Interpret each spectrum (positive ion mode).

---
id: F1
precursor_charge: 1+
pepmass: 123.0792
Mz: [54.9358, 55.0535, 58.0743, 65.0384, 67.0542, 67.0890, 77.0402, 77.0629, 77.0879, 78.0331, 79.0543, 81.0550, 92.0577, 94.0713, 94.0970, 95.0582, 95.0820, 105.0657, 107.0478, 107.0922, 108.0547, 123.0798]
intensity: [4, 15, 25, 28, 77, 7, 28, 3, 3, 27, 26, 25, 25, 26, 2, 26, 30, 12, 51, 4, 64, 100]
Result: Likely formula C8H10O ([M+H]+, ion C8H11O+). tR 2231 s.

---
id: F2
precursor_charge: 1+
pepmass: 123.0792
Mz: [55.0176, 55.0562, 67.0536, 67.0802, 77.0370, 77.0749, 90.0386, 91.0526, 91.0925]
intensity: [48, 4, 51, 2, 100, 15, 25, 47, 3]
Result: Likely formula C8H10O ([M+H]+, ion C8H11O+). tR 2232 s.
Assigned peaks: 55.0176 = C3H3O+ loss of C5H8; 67.0536 = C5H7+ loss of C3H4O; 77.0370 = C6H5+ loss of C2H6O; 91.0526 = C7H7+ loss of CH4O
Ranked candidates for C8H10O [M+H]+: 4,5,6,7-tetrahydro-2-benzofuran, c1occ2c1CCCC2, p=10%; 2-Methylanisole, COc1ccccc1C, p=7%; bicyclo[4.2.0]oct-4-en-2-one, O=C1CC=CC2CCC12, p=5%; not listed, p=78%

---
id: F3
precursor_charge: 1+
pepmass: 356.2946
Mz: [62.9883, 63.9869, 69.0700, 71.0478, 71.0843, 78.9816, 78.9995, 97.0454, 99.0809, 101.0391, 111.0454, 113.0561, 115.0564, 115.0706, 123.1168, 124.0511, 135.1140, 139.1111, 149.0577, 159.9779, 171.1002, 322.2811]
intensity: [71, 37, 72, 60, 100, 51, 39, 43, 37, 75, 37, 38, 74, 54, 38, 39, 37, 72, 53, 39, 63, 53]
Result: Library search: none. No confident formula. By mass alone: 139.1111 C9H15O+, 123.1168 C9H15+, 71.0843 C5H11+, 69.0700 C5H9+. tR 2235 s.

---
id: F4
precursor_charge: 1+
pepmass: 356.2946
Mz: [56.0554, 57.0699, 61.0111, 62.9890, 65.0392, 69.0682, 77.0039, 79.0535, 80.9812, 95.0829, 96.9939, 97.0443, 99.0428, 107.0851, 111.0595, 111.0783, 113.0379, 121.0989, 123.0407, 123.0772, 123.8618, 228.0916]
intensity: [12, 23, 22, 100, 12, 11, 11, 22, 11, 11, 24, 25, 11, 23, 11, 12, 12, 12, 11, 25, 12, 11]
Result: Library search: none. Formula candidates: C21H42NOS+ 0.44. By mass alone: 113.0379 C9H5+, 107.0851 C8H11+, 79.0535 C6H7+, 69.0682 C5H9+, 57.0699 C4H9+. tR 2236 s.

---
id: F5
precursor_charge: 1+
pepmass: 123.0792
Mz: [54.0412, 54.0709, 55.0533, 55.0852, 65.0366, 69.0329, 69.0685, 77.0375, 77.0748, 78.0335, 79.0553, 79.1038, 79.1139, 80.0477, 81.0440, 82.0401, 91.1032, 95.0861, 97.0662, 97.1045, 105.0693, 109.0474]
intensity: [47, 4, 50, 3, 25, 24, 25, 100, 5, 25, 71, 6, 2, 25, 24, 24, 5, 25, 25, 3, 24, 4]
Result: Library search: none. No confident formula. Losses from the precursor: H2O to 105.0693, C2H6O to 77.0375. By mass alone: 105.0693 C8H9+, 81.0440 C4H5N2+, 78.0335 C5H4N+, 77.0375 C6H5+, 69.0685 C5H9+, 55.0533 C4H7+. tR 2239 s.

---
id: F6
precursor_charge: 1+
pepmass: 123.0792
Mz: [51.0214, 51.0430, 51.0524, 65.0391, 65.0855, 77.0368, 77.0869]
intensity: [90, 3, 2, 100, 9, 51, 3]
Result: Tentative composition C8H11O+. This scan alone may not settle the call. Much of the strong signal is not assigned to this ion. tR 2240 s.

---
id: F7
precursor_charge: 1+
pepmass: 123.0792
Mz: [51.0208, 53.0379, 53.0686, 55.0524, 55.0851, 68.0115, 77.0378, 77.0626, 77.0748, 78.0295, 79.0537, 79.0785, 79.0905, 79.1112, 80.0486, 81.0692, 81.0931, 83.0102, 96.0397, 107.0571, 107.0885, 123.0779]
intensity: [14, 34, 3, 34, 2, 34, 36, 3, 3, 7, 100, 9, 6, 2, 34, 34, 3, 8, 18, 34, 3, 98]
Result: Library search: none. Formula candidates: C8H11O+ 0.25. Losses from the precursor: C2H2O to 81.0692, C2H6O to 77.0378. By mass alone: 81.0692 C6H9+, 80.0486 C5H6N+, 79.0537 C6H7+, 77.0378 C6H5+, 53.0379 C4H5+. tR 2243 s.

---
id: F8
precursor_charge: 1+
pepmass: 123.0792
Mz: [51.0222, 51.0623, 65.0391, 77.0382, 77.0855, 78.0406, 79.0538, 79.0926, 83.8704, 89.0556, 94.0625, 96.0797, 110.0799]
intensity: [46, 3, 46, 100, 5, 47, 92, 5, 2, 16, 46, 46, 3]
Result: Ion formula C8H11O+; adduct and structure open. This scan alone may not settle the call. tR 2243 s.
Assigned peaks: 51.0222 = C4H3+ loss of C4H8O; 65.0391 = C5H5+ loss of C3H6O; 77.0382 = C6H5+ loss of C2H6O; 79.0538 = C6H7+ loss of C2H4O

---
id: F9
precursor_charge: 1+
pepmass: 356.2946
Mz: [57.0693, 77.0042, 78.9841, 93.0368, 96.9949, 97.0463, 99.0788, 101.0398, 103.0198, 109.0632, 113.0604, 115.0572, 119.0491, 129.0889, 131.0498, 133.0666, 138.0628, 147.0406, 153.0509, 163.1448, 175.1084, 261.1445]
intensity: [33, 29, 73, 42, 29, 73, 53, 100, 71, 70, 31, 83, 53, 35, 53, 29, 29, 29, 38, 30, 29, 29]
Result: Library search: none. No confident formula. By mass alone: 57.0693 C4H9+. tR 2247 s.

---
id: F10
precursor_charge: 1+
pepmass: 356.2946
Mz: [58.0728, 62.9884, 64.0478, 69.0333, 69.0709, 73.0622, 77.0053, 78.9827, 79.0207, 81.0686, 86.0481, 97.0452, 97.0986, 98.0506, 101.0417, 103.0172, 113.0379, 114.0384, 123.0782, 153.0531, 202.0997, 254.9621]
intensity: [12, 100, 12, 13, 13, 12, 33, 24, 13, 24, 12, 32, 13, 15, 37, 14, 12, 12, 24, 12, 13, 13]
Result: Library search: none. Formula candidates: C21H42NOS+ 0.38. By mass alone: 113.0379 C9H5+, 81.0686 C6H9+, 69.0333 C4H5O+. tR 2248 s.

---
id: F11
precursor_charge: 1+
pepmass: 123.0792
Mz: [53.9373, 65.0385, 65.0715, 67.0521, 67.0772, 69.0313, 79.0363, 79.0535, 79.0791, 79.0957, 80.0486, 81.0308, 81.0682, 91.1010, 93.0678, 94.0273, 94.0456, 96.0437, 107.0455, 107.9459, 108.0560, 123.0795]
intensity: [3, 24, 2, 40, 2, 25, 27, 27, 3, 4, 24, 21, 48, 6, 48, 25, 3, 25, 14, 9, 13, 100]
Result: Likely formula C8H10O ([M+H]+, ion C8H11O+). tR 2255 s.

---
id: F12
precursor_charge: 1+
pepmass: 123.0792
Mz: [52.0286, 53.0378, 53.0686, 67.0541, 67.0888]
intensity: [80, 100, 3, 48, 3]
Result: Likely formula C8H10O ([M+H]+, ion C8H11O+). tR 2255 s.
Assigned peaks: 53.0378 = C4H5+ loss of C4H6O; 67.0541 = C5H7+ loss of C3H4O
Ranked candidates for C8H10O [M+H]+: 3,4-Xylenol, Cc1ccc(O)cc1C, p=13%; 2,6-Xylenol, Cc1cccc(C)c1O, p=4%; not listed, p=83%

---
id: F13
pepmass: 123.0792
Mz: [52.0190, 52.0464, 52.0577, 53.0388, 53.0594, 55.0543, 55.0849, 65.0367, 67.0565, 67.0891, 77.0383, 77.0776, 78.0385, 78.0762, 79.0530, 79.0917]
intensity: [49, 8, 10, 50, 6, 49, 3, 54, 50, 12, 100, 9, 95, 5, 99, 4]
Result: Ion formula C8H11O+; adduct and structure open. This scan alone may not settle the call. tR 2259 s.
Assigned peaks: 53.0388 = C4H5+ loss of C4H6O; 55.0543 = C4H7+ loss of C4H4O; 77.0383 = C6H5+ loss of C2H6O; 79.0530 = C6H7+ loss of C2H4O

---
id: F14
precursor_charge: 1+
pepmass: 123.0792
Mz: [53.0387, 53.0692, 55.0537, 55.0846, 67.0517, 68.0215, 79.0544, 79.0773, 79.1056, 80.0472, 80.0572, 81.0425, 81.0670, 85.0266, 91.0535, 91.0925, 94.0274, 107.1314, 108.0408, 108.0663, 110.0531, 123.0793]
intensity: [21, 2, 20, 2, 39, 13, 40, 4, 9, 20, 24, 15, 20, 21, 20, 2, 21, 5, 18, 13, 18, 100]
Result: Ion formula C8H11O+; adduct and structure open. Much of the strong signal is not assigned to this ion. tR 2263 s.

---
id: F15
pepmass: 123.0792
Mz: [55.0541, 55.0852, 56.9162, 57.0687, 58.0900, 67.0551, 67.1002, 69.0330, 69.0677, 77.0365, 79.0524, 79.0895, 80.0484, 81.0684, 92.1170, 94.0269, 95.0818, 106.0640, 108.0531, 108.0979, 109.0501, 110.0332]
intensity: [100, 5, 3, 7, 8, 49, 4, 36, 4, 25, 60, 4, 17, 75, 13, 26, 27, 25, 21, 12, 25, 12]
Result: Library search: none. No confident formula. Losses from the precursor: C2H2O to 81.0684, C2H6O to 77.0365. By mass alone: 80.0484 C5H6N+, 57.0687 C4H9+, 55.0541 C4H7+. tR 2267 s.

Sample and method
Organism or sample type: Brachypodium distachyon
MS platform: 6520 Quadrupole Time-of-Flight LC/MS
Strain: Bd21 and SBW25
Material: plant growth solution
Project: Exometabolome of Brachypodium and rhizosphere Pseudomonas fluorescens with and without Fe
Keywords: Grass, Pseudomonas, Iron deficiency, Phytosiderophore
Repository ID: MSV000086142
